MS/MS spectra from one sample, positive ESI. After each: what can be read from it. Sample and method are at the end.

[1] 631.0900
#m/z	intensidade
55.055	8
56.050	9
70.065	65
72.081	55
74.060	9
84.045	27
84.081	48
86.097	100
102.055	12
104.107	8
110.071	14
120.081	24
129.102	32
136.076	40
Low-mass fragments fit 136.076 C8H10NO+, 129.102 C6H13N2O+, 120.081 C8H10N+, 110.071 C5H8N3+, 104.107 C5H14NO+, 102.055 C4H8NO2+, 86.097 C5H12N+, 84.081 C5H10N+, 84.045 C4H6NO+, 74.060 C3H8NO+, 72.081 C4H10N+, 70.065 C4H8N+, 56.050 C3H6N+, 55.055 C4H7+. Commonly read as 136.076 (tyrosine immonium), 120.081 (phenylalanine immonium), 86.097 (leucine or isoleucine immonium), though other structures fit. Tentative formulas, best first: C23H23N2O19+ (score 0.10, explains 92%). RT 4.4 min.

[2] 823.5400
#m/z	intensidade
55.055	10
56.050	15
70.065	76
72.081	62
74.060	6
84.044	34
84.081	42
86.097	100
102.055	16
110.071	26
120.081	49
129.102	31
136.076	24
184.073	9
Low-mass fragments fit 136.076 C8H10NO+, 129.102 C6H13N2O+, 120.081 C8H10N+, 110.071 C5H8N3+, 102.055 C4H8NO2+, 86.097 C5H12N+, 84.081 C5H10N+, 84.044 C4H6NO+, 74.060 C3H8NO+, 72.081 C4H10N+, 70.065 C4H8N+, 56.050 C3H6N+, 55.055 C4H7+. Commonly read as 136.076 (tyrosine immonium), 120.081 (phenylalanine immonium), 110.071 (histidine immonium), though other structures fit. RT 5.1 min.

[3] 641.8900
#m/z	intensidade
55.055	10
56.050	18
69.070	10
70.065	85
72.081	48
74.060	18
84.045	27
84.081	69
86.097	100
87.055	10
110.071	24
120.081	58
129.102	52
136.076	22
Low-mass fragments fit 136.076 C8H10NO+, 129.102 C6H13N2O+, 120.081 C8H10N+, 110.071 C5H8N3+, 87.055 C3H7N2O+, 86.097 C5H12N+, 84.081 C5H10N+, 84.045 C4H6NO+, 74.060 C3H8NO+, 72.081 C4H10N+, 70.065 C4H8N+, 69.070 C5H9+, 56.050 C3H6N+, 55.055 C4H7+. Commonly read as 136.076 (tyrosine immonium), 120.081 (phenylalanine immonium), 110.071 (histidine immonium), though other structures fit. RT 4.0 min.

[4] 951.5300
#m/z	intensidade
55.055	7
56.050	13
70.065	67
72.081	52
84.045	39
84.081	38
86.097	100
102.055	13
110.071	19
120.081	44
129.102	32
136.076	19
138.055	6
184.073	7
Low-mass fragments fit 138.055 C7H8NO2+, 136.076 C8H10NO+, 129.102 C6H13N2O+, 120.081 C8H10N+, 110.071 C5H8N3+, 102.055 C4H8NO2+, 86.097 C5H12N+, 84.081 C5H10N+, 84.045 C4H6NO+, 72.081 C4H10N+, 70.065 C4H8N+, 56.050 C3H6N+, 55.055 C4H7+. Commonly read as 136.076 (tyrosine immonium), 120.081 (phenylalanine immonium), 110.071 (histidine immonium), though other structures fit. RT 5.0 min.

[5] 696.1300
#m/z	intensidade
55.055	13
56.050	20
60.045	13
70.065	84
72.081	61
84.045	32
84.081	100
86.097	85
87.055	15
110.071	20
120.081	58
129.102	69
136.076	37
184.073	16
Low-mass fragments fit 136.076 C8H10NO+, 129.102 C6H13N2O+, 120.081 C8H10N+, 110.071 C5H8N3+, 87.055 C3H7N2O+, 86.097 C5H12N+, 84.081 C5H10N+, 84.045 C4H6NO+, 72.081 C4H10N+, 70.065 C4H8N+, 60.045 C2H6NO+, 56.050 C3H6N+, 55.055 C4H7+. Commonly read as 136.076 (tyrosine immonium), 120.081 (phenylalanine immonium), 110.071 (histidine immonium), though other structures fit. RT 4.2 min.

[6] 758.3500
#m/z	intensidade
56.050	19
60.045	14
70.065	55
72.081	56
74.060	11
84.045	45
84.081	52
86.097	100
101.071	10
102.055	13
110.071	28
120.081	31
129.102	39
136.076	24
Low-mass fragments fit 136.076 C8H10NO+, 129.102 C6H13N2O+, 120.081 C8H10N+, 110.071 C5H8N3+, 102.055 C4H8NO2+, 101.071 C4H9N2O+, 86.097 C5H12N+, 84.081 C5H10N+, 84.045 C4H6NO+, 74.060 C3H8NO+, 72.081 C4H10N+, 70.065 C4H8N+, 60.045 C2H6NO+, 56.050 C3H6N+. Commonly read as 136.076 (tyrosine immonium), 120.081 (phenylalanine immonium), 110.071 (histidine immonium), though other structures fit. Tentative formulas, best first: C38H52N3O13+ (score 0.13, explains 92%). RT 4.6 min.

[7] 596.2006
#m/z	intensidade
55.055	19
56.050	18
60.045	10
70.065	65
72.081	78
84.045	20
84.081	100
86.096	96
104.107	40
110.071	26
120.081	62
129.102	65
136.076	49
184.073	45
Low-mass fragments fit 136.076 C8H10NO+, 129.102 C6H13N2O+, 120.081 C8H10N+, 110.071 C5H8N3+, 104.107 C5H14NO+, 86.096 C5H12N+, 84.081 C5H10N+, 84.045 C4H6NO+, 72.081 C4H10N+, 70.065 C4H8N+, 60.045 C2H6NO+, 56.050 C3H6N+, 55.055 C4H7+. Commonly read as 136.076 (tyrosine immonium), 120.081 (phenylalanine immonium), 110.071 (histidine immonium), though other structures fit. RT 4.3 min.

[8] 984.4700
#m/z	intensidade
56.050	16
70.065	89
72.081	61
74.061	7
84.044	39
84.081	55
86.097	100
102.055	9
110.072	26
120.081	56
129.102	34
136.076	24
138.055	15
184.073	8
Low-mass fragments fit 138.055 C7H8NO2+, 136.076 C8H10NO+, 120.081 C8H10N+, 102.055 C4H8NO2+, 86.097 C5H12N+, 84.081 C5H10N+, 84.044 C4H6NO+, 74.061 C3H8NO+, 72.081 C4H10N+, 70.065 C4H8N+, 56.050 C3H6N+. Commonly read as 136.076 (tyrosine immonium), 120.081 (phenylalanine immonium), 84.081 (lysine or pipecolate immonium), though other structures fit. RT 5.1 min.

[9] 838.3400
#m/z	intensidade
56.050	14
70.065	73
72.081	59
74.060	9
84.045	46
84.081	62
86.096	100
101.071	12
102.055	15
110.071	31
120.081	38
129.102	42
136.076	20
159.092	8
Low-mass fragments fit 159.092 C10H11N2+, 136.076 C8H10NO+, 129.102 C6H13N2O+, 120.081 C8H10N+, 110.071 C5H8N3+, 102.055 C4H8NO2+, 101.071 C4H9N2O+, 86.096 C5H12N+, 84.081 C5H10N+, 84.045 C4H6NO+, 74.060 C3H8NO+, 72.081 C4H10N+, 70.065 C4H8N+, 56.050 C3H6N+. Commonly read as 136.076 (tyrosine immonium), 120.081 (phenylalanine immonium), 110.071 (histidine immonium), though other structures fit. RT 4.6 min.

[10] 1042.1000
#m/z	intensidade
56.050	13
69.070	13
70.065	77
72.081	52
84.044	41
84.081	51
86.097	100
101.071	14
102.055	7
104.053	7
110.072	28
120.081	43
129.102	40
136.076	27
Low-mass fragments fit 136.076 C8H10NO+, 129.102 C6H13N2O+, 120.081 C8H10N+, 110.072 C5H8N3+, 102.055 C4H8NO2+, 101.071 C4H9N2O+, 86.097 C5H12N+, 84.081 C5H10N+, 84.044 C4H6NO+, 72.081 C4H10N+, 70.065 C4H8N+, 69.070 C5H9+, 56.050 C3H6N+. Commonly read as 136.076 (tyrosine immonium), 120.081 (phenylalanine immonium), 110.072 (histidine immonium), though other structures fit. RT 4.7 min.

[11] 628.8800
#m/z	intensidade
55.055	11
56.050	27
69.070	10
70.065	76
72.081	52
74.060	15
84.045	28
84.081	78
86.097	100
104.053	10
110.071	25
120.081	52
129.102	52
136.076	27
Low-mass fragments fit 136.076 C8H10NO+, 129.102 C6H13N2O+, 120.081 C8H10N+, 110.071 C5H8N3+, 86.097 C5H12N+, 84.081 C5H10N+, 84.045 C4H6NO+, 74.060 C3H8NO+, 72.081 C4H10N+, 70.065 C4H8N+, 69.070 C5H9+, 56.050 C3H6N+, 55.055 C4H7+. Commonly read as 136.076 (tyrosine immonium), 120.081 (phenylalanine immonium), 110.071 (histidine immonium), though other structures fit. RT 4.0 min.

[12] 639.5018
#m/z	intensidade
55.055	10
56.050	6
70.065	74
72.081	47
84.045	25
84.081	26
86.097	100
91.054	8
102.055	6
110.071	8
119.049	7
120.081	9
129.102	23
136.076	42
Low-mass fragments fit 136.076 C8H10NO+, 120.081 C8H10N+, 110.071 C5H8N3+, 102.055 C4H8NO2+, 91.054 C7H7+, 86.097 C5H12N+, 84.081 C5H10N+, 84.045 C4H6NO+, 72.081 C4H10N+, 70.065 C4H8N+, 56.050 C3H6N+, 55.055 C4H7+. Commonly read as 136.076 (tyrosine immonium), 84.081 (lysine or pipecolate immonium), 84.045 (glutamate or glutamine fragment), though other structures fit. RT 4.4 min.

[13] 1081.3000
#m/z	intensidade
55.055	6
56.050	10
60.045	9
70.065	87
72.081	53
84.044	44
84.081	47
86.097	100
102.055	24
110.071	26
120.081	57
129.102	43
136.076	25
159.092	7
Low-mass fragments fit 159.092 C10H11N2+, 136.076 C8H10NO+, 129.102 C6H13N2O+, 120.081 C8H10N+, 110.071 C5H8N3+, 102.055 C4H8NO2+, 86.097 C5H12N+, 84.081 C5H10N+, 84.044 C4H6NO+, 72.081 C4H10N+, 70.065 C4H8N+, 60.045 C2H6NO+, 56.050 C3H6N+, 55.055 C4H7+. Commonly read as 136.076 (tyrosine immonium), 120.081 (phenylalanine immonium), 110.071 (histidine immonium), though other structures fit. RT 4.8 min.

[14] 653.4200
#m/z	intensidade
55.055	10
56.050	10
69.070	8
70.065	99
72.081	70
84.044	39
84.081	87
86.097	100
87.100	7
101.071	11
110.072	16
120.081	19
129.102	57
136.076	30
Low-mass fragments fit 136.076 C8H10NO+, 129.102 C6H13N2O+, 120.081 C8H10N+, 110.072 C5H8N3+, 101.071 C4H9N2O+, 86.097 C5H12N+, 84.081 C5H10N+, 84.044 C4H6NO+, 72.081 C4H10N+, 70.065 C4H8N+, 69.070 C5H9+, 56.050 C3H6N+, 55.055 C4H7+. Commonly read as 136.076 (tyrosine immonium), 120.081 (phenylalanine immonium), 110.072 (histidine immonium), though other structures fit. RT 4.0 min.

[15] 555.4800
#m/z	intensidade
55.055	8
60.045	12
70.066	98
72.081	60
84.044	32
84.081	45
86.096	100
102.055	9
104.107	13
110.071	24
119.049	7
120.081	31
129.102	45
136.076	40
Low-mass fragments fit 136.076 C8H10NO+, 120.081 C8H10N+, 110.071 C5H8N3+, 104.107 C5H14NO+, 102.055 C4H8NO2+, 86.096 C5H12N+, 84.081 C5H10N+, 84.044 C4H6NO+, 72.081 C4H10N+, 70.066 C4H8N+, 60.045 C2H6NO+, 55.055 C4H7+. Commonly read as 136.076 (tyrosine immonium), 120.081 (phenylalanine immonium), 110.071 (histidine immonium), though other structures fit. RT 4.4 min.

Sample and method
Source: Mus musculus
MS platform: Q Exactive
Study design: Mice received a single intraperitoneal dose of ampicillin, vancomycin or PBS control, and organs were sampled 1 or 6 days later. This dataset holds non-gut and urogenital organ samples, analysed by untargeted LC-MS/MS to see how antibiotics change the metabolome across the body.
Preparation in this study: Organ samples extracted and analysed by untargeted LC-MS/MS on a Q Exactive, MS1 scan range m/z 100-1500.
Sex: female
Study: ABX 3D Mouse Plates 22-28
